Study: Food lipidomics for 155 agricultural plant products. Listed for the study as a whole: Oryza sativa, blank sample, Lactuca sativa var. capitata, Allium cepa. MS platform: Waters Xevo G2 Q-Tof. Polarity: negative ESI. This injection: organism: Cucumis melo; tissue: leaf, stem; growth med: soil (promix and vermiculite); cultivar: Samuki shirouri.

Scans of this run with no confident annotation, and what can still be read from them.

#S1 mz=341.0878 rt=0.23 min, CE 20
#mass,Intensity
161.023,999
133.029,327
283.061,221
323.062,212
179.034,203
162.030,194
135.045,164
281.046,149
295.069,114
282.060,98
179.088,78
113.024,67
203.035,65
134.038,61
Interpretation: Ion formula probably C15H17O9-.

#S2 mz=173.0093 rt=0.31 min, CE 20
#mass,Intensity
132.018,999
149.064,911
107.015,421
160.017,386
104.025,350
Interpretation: Ion formula C6H5O6-; adduct and structure open. A better scan would help confirm this. Some main peaks are unassigned, so the spectrum may be mixed.

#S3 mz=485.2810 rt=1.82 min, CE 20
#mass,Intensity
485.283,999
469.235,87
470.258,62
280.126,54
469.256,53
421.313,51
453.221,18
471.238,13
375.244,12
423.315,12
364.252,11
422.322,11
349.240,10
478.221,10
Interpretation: Ion formula probably C29H42O4P-. A better scan would help confirm this.

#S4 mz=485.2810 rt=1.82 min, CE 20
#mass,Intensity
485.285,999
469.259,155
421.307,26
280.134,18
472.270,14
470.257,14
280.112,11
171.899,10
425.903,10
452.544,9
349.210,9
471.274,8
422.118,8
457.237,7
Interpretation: Ion formula probably C29H42O4P-. A better scan would help confirm this.

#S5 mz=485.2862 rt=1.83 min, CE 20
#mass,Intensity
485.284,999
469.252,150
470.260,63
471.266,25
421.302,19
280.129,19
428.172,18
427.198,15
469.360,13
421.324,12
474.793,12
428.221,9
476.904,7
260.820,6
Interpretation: Tentatively CC(C)(C)c1cc2c(c(C(C)(C)C)c1)OP(=O)(O)Oc1c(cc(C(C)(C)C)cc1C(C)(C)C)C2 (C29H43O4P, [M-H]-). A better scan would help confirm this.
Peak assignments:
  469.252 C28H38O4P-
  470.260 C28H39O4P-•
  471.266 C28H40O4P-
  485.284 C29H42O4P- precursor
Ranked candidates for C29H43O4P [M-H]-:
  CC(C)(C)c1cc2c(c(C(C)(C)C)c1)OP(=O)(O)Oc1c(cc(C(C)(C)C)cc1C(C)(C)C)C2 58%
  not listed 42%

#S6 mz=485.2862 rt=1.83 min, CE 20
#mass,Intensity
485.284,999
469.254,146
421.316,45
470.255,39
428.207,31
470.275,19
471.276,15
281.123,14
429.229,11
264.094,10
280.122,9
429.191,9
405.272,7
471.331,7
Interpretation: Ion formula probably C29H42O4P-. A better scan would help confirm this.

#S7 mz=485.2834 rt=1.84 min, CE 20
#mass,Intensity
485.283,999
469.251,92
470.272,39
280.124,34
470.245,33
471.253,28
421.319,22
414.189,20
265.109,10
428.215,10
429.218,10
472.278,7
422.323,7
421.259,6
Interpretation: Ion formula probably C29H42O4P-. A better scan would help confirm this.

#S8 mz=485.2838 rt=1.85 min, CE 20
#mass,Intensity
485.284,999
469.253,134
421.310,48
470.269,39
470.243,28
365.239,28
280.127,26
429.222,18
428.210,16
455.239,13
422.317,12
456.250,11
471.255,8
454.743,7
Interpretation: Tentatively CC(C)(C)c1cc2c(c(C(C)(C)C)c1)OP(=O)(O)Oc1c(cc(C(C)(C)C)cc1C(C)(C)C)C2 (C29H43O4P, [M-H]-).
Peak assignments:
  428.210 C25H33O4P-•
  429.222 C25H34O4P-
  455.239 C27H36O4P-
  469.253 C28H38O4P-
  485.284 C29H42O4P- precursor
Ranked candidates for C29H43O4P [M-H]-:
  CC(C)(C)c1cc2c(c(C(C)(C)C)c1)OP(=O)(O)Oc1c(cc(C(C)(C)C)cc1C(C)(C)C)C2 51%
  not listed 49%

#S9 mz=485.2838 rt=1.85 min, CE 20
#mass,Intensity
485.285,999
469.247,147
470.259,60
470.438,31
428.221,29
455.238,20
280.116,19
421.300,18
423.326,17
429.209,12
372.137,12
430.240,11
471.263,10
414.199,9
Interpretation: Ion formula probably C29H42O4P-. A better scan would help confirm this.

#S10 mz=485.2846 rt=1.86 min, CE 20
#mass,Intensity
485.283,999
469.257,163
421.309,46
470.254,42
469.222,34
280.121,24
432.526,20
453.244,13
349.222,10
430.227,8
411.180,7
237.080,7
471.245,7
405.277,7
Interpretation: Ion formula probably C29H42O4P-. A better scan would help confirm this.

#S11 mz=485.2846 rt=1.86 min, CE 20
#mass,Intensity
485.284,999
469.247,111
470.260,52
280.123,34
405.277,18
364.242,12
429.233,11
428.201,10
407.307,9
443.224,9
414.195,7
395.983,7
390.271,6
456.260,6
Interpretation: Ion formula probably C29H42O4P-. A better scan would help confirm this.

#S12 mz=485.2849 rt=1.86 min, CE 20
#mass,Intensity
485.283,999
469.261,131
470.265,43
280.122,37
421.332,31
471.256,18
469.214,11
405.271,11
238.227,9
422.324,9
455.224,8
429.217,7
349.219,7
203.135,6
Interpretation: Ion formula probably C29H42O4P-. A better scan would help confirm this.

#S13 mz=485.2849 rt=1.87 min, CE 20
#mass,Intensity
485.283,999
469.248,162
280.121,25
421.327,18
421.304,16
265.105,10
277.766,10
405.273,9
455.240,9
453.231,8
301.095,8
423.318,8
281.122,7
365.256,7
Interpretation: Ion formula probably C29H42O4P-. A better scan would help confirm this.

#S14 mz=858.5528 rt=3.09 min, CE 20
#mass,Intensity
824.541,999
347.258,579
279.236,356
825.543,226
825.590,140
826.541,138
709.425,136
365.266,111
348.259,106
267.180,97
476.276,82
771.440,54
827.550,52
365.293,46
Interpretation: Ion formula probably C45H81NO12P-. A better scan would help confirm this.

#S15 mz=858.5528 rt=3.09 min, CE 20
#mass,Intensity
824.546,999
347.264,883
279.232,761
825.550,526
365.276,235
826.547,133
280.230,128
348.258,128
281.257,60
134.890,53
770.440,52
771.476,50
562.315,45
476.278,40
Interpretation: Ion formula probably C45H81NO12P-. A better scan would help confirm this.
Peak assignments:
  279.232 C18H31O2-
  280.230 C17H30NO2-
  347.264 C25H33N-•
  562.315 C27H49NO9P-
